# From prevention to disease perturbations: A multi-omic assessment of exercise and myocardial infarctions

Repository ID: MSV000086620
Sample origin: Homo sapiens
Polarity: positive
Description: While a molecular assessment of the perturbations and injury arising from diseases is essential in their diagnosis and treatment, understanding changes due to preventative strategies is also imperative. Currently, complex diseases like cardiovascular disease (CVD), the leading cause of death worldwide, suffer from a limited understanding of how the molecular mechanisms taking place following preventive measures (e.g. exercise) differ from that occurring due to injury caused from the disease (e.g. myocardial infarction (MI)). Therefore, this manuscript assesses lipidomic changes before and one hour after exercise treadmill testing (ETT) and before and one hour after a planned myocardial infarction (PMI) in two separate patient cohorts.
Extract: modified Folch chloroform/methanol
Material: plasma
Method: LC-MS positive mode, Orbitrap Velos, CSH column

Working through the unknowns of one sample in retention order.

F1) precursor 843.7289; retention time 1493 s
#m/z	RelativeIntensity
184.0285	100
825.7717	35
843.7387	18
Tentatively the lipid SM 44:0;O3 (C49H101N2O7P, [M+H-H2O]+).
Assigned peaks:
  184.0285 C8H9O3P+•
  843.7387 C49H100N2O6P+ precursor

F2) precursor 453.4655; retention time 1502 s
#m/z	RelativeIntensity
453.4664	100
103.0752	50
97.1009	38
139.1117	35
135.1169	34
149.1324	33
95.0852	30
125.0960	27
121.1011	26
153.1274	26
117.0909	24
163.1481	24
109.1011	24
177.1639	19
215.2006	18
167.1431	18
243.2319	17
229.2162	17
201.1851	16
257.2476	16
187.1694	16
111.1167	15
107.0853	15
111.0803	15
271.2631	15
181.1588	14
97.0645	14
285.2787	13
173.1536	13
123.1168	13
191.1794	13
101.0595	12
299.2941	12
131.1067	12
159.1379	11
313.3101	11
Tentative composition C30H61O2+. Likely class: Fatty Acyls.
Assigned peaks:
  95.0852 C7H11+
  97.0645 C6H9O+
  97.1009 C7H13+
  101.0595 C5H9O2+
  103.0752 C5H11O2+
  107.0853 C8H11+
  109.1011 C8H13+
  111.0803 C7H11O+
  111.1167 C8H15+
  117.0909 C6H13O2+
  121.1011 C9H13+
  123.1168 C9H15+
  125.0960 C8H13O+
  131.1067 C7H15O2+
  135.1169 C10H15+
  139.1117 C9H15O+
  149.1324 C11H17+
  153.1274 C10H17O+
  159.1379 C9H19O2+
  163.1481 C12H19+
  167.1431 C11H19O+
  173.1536 C10H21O2+
  177.1639 C13H21+
  181.1588 C12H21O+
  187.1694 C11H23O2+
  191.1794 C14H23+
  201.1851 C12H25O2+
  215.2006 C13H27O2+
  229.2162 C14H29O2+
  243.2319 C15H31O2+
  257.2476 C16H33O2+ loss of C14H28
  271.2631 C17H35O2+ loss of C13H26
  285.2787 C18H37O2+ loss of C12H24
  299.2941 C19H39O2+ loss of C11H22
  313.3101 C20H41O2+ loss of C10H20
  453.4664 C30H61O2+ precursor

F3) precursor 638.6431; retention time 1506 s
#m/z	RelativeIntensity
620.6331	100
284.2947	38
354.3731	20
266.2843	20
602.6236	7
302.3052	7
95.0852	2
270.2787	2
Likely the lipid Cer 41:0;O2 (C41H83NO3, [M+H]+).
Assigned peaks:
  266.2843 C18H36N+
  284.2947 C18H38NO+
  302.3052 C18H40NO2+
  354.3731 C23H48NO+
  602.6236 C41H80NO+ loss of 2 H2O
  620.6331 C41H82NO2+ loss of H2O

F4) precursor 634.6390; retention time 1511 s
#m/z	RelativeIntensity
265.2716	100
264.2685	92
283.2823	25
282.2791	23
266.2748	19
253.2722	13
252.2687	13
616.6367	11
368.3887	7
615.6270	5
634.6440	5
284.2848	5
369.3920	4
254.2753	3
Likely inorganic or metal-containing ion. This scan alone may not settle the call.

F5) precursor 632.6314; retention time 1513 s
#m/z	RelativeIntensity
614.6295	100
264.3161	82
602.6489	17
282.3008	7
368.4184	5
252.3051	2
Composition C42H82NO2+; not identified further. This scan alone may not settle the call.

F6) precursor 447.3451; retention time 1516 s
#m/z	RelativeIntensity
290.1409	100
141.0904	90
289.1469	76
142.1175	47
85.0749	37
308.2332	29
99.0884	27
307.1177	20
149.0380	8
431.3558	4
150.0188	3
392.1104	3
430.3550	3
Tentative composition C28H47O4+. This scan alone may not settle the call. Some main peaks are unassigned, so the spectrum may be mixed.

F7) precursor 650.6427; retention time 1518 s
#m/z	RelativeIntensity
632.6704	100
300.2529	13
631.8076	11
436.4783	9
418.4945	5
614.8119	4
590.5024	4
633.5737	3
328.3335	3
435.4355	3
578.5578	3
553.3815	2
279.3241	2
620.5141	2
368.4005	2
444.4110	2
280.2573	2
Tentative composition C42H84NO3+. Some main peaks are unassigned, so the spectrum may be mixed.

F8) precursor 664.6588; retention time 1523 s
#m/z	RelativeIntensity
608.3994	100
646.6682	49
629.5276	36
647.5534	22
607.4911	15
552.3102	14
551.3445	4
Tentative composition C43H86NO3+. This scan alone may not settle the call. Some main peaks are unassigned, so the spectrum may be mixed.

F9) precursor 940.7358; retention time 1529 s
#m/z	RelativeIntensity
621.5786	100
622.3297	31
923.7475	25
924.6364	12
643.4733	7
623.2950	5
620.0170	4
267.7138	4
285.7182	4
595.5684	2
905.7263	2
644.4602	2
Tentative composition C61H98NO6+.

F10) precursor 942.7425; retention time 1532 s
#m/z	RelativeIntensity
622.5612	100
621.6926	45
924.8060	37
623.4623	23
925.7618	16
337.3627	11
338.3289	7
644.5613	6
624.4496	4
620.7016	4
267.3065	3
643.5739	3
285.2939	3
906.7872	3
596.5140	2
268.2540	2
Tentative composition C61H98NO6+. What was isolated is the M+2 isotope of that ion.

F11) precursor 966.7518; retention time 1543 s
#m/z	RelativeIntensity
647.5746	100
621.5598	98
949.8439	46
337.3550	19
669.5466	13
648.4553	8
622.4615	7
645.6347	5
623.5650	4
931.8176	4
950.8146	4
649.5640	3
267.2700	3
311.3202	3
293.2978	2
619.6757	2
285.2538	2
Tentative composition C63H100NO6+.
Assigned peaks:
  621.5598 C43H73O2+
  622.4615 C43H60NO2+
  645.6347 C47H81+
  647.5746 C45H75O2+
  669.5466 C43H73O5+

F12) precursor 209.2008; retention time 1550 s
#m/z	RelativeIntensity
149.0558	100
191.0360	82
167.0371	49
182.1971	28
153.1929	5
Composition C13H25N2+; not identified further. This scan alone may not settle the call. Some main peaks are unassigned, so the spectrum may be mixed.

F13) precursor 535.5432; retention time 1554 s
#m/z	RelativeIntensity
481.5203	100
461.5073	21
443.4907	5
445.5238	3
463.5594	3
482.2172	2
Tentative composition C36H71O2+. This scan alone may not settle the call. Some main peaks are unassigned, so the spectrum may be mixed.

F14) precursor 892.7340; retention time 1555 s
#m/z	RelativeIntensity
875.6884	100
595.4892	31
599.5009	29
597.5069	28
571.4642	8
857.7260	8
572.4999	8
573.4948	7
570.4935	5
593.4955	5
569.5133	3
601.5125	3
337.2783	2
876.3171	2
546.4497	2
Tentative composition C57H98NO6+. This scan alone may not settle the call. Some main peaks are unassigned, so the spectrum may be mixed.

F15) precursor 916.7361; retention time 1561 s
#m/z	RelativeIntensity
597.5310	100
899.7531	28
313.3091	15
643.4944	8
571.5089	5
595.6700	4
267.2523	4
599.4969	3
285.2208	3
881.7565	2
Tentative composition C59H98NO6+. Likely class: Glycerolipids.
Assigned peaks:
  313.3091 C20H41O2+
  571.5089 C38H67O3+
  643.4944 C40H67O6+

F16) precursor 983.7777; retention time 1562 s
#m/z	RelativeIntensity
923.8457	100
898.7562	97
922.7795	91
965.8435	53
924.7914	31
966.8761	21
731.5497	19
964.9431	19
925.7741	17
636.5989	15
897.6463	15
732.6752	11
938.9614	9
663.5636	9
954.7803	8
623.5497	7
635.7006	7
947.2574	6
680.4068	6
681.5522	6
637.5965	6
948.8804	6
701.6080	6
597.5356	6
Tentative composition C63H103N2O6+. Another ion of the same compound would help confirm this.
